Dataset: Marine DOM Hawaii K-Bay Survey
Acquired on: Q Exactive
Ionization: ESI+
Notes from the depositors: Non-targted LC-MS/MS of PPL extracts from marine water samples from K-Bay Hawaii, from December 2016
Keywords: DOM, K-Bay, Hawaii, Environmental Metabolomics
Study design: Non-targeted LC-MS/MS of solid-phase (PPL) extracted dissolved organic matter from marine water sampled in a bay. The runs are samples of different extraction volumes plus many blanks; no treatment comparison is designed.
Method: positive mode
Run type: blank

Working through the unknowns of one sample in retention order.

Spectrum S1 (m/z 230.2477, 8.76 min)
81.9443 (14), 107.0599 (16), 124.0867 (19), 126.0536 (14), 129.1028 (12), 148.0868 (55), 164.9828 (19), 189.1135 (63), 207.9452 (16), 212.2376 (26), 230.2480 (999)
Ion formula probably C14H32NO+.

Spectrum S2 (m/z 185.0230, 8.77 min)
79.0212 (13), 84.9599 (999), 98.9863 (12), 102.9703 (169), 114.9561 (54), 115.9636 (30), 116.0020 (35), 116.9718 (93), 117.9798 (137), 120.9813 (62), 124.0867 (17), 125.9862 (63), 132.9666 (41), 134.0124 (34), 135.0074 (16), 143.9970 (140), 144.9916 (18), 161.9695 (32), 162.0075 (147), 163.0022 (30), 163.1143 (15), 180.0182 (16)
Probably not a sample metabolite as such: calcium adduct ion, CaC5H9N2O3+. Confidence 0.93.

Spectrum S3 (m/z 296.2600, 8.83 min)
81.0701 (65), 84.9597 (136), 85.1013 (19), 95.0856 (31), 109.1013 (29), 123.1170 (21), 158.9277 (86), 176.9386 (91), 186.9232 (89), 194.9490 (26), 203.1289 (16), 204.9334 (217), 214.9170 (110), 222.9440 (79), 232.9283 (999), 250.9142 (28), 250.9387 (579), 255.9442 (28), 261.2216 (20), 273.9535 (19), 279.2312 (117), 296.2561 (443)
Ion formula probably C18H34NO2+. The call may need more than this one scan. Much of the strong signal is not assigned to this ion.

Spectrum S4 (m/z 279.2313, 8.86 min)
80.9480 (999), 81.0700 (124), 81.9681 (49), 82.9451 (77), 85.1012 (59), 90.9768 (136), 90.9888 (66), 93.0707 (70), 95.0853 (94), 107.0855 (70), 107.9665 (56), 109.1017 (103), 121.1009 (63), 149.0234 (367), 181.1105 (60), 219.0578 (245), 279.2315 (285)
Composition C18H31O2+; not identified further. Much of the strong signal is not assigned to this ion.

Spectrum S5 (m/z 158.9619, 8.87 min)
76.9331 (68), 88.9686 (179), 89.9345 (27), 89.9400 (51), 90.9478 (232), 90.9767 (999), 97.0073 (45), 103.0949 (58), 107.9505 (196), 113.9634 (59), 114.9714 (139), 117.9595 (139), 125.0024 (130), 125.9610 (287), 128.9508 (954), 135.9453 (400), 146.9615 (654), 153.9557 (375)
Reads as inorganic or metal-containing ion. Confidence 0.80.

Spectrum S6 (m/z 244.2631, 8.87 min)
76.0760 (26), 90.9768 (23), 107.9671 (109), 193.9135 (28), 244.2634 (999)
Composition C15H34NO+; not identified further. This scan alone may not settle the call.

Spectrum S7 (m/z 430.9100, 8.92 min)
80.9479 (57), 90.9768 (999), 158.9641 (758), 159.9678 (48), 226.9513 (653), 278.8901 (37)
Reads as inorganic or metal-containing ion. Confidence 0.80.

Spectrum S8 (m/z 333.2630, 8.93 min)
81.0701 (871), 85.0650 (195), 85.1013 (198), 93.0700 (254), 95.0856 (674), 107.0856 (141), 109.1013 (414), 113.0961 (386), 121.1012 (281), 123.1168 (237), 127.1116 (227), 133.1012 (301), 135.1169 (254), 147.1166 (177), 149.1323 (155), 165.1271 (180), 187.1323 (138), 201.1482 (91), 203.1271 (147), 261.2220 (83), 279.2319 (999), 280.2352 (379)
Ion C18H37O5+, likely [M+H]+ of C18H36O5; structure open. Likely class: Fatty Acyls. Confidence 0.99.
Peak assignments: 279.2319 = C18H31O2+ (loss of 3 H2O) | 261.2220 = C18H29O+ (loss of H8O4) | 203.1271 = C10H19O4+ | 201.1482 = C11H21O3+ | 187.1323 = C10H19O3+ | 165.1271 = C11H17O+ | 149.1323 = C11H17+ | 147.1166 = C11H15+ | 135.1169 = C10H15+ | 133.1012 = C10H13+ | 127.1116 = C8H15O+ | 123.1168 = C9H15+ | 121.1012 = C9H13+ | 113.0961 = C7H13O+ | 109.1013 = C8H13+ | 107.0856 = C8H11+ | 95.0856 = C7H11+ | 93.0700 = C7H9+ | 85.1013 = C6H13+ | 85.0650 = C5H9O+ | 81.0701 = C6H9+
Ranked candidates for C18H36O5 [M+H]+: 9,11,12-trihydroxyoctadecanoic acid, CCCCCCC(O)C(O)CC(O)CCCCCCCC(=O)O 9% | 10,11,12-trihydroxyoctadecanoic acid, CCCCCCC(O)C(O)C(O)CCCCCCCCC(=O)O 6% | 9,10,12-trihydroxyoctadecanoic acid, CCCCCCC(O)CC(O)C(O)CCCCCCCC(=O)O 5% | not listed 80%

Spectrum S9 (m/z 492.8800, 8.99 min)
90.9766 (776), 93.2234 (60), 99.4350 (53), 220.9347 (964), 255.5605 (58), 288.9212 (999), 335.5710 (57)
Reads as inorganic or metal-containing ion. Confidence 0.80.

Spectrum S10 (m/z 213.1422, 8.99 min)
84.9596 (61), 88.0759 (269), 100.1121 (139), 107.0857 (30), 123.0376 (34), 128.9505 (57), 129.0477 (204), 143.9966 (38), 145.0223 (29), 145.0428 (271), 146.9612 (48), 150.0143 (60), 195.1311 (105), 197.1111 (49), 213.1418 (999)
Precursor loses H2O to 195.1311.

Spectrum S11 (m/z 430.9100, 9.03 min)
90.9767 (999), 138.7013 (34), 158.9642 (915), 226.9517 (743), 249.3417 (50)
Reads as inorganic or metal-containing ion. Confidence 0.80.

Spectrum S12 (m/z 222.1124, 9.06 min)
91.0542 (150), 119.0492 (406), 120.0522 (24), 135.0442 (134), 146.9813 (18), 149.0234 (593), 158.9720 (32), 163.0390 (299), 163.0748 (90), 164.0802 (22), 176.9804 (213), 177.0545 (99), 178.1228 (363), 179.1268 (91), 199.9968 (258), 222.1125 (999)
Ion formula probably C12H16NO3+. Confidence 0.69.
Peak assignments: 222.1125 = C12H16NO3+ (precursor) | 178.1228 = C11H16NO+ (loss of CO2) | 177.0545 = C10H9O3+ (loss of C2H7N) | 163.0748 = C10H11O2+ (loss of C2H5NO) | 163.0390 = C9H7O3+ (loss of C3H9N) | 149.0234 = C8H5O3+ (loss of C4H11N) | 135.0442 = C8H7O2+ (loss of C4H9NO) | 119.0492 = C8H7O+ | 91.0542 = C7H7+

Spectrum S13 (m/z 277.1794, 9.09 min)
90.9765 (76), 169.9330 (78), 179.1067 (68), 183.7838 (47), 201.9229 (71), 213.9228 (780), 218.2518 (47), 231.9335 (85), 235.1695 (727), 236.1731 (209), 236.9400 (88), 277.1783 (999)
Composition C17H25O3+; not identified further. This scan alone may not settle the call.

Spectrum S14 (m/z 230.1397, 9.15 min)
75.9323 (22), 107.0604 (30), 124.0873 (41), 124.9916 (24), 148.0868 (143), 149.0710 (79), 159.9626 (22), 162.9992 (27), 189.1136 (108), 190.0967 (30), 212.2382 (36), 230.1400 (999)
Ion formula probably C12H16N5+. Likely class: Diazines. Confidence 0.81.
Peak assignments: 230.1400 = C12H16N5+ (precursor) | 189.1136 = C10H13N4+ (loss of C2H3N) | 148.0868 = C8H10N3+ (loss of C4H6N2) | 124.0873 = C6H10N3+ | 107.0604 = C6H7N2+

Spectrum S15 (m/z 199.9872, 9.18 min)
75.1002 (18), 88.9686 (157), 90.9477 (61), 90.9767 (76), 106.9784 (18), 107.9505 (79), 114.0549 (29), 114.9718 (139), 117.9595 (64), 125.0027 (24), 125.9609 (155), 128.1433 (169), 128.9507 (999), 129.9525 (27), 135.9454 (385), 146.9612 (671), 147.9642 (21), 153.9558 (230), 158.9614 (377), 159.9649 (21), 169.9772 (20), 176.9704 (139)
Reads as inorganic or metal-containing ion. Confidence 0.80.

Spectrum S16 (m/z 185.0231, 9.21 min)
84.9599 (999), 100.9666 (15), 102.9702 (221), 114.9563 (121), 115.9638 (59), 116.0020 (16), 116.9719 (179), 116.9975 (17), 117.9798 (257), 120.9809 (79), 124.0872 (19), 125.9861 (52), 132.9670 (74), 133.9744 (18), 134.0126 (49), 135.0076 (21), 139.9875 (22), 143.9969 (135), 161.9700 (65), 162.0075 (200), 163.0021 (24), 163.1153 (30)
Reads as inorganic or metal-containing ion. Confidence 0.80.

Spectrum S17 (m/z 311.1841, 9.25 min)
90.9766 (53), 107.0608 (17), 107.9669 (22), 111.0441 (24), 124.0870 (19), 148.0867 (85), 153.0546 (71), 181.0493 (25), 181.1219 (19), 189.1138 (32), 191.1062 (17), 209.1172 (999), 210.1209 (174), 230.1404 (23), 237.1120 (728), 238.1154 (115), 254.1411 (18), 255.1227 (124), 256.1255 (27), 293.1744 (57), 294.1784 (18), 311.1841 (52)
Ion C17H27O5+, likely [M+H]+ of C17H26O5; structure open. Confidence 0.81.
Peak assignments: 311.1841 = C17H27O5+ (precursor) | 293.1744 = C17H25O4+ (loss of H2O) | 255.1227 = C13H19O5+ (loss of C4H8) | 237.1120 = C13H17O4+ (loss of C4H10O) | 209.1172 = C12H17O3+ | 153.0546 = C8H9O3+

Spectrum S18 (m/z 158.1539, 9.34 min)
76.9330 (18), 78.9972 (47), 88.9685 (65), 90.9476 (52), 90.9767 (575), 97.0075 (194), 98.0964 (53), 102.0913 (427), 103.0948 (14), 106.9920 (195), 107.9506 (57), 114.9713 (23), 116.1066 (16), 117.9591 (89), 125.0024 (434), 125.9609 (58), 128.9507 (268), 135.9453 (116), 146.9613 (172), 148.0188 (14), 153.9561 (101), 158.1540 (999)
Ion C9H20NO+, likely [M+H]+ of C9H19NO; structure open. Much of the strong signal is not assigned to this ion.

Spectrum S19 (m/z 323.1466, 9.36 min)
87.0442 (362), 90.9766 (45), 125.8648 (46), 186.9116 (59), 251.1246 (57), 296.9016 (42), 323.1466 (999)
Composition C15H24NaO6+; not identified further. This scan alone may not settle the call. Confidence 0.91.
Peak assignments: 323.1466 = C15H24NaO6+ (precursor) | 251.1246 = C12H20NaO4+ (loss of C3H4O2) | 87.0442 = C4H7O2+

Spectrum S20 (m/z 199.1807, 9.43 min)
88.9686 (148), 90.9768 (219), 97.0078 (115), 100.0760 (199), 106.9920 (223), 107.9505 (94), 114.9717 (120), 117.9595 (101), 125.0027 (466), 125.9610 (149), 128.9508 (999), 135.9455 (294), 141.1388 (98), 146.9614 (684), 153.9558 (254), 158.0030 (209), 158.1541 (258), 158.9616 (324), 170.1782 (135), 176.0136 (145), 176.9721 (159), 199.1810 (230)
Ion formula probably C11H23N2O+. Another ion of the same compound would help confirm this. Much of the strong signal is not assigned to this ion.

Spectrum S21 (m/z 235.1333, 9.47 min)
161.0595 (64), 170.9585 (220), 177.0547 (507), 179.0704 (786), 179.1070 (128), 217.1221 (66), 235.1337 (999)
Ion C14H19O3+, likely [M+H]+ of C14H18O3; structure open. Confidence 0.90.
Peak assignments: 235.1337 = C14H19O3+ (precursor) | 217.1221 = C14H17O2+ (loss of H2O) | 179.1070 = C11H15O2+ (loss of C3H4O) | 179.0704 = C10H11O3+ (loss of C4H8) | 177.0547 = C10H9O3+ (loss of C4H10) | 161.0595 = C10H9O2+ (loss of C4H10O)

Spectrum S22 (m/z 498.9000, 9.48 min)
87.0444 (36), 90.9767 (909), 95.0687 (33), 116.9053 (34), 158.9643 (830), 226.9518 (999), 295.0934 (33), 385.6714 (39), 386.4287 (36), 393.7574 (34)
Probably not a sample metabolite as such: salt cluster ion, C7H3O10F6Na6+. Confidence 0.96.
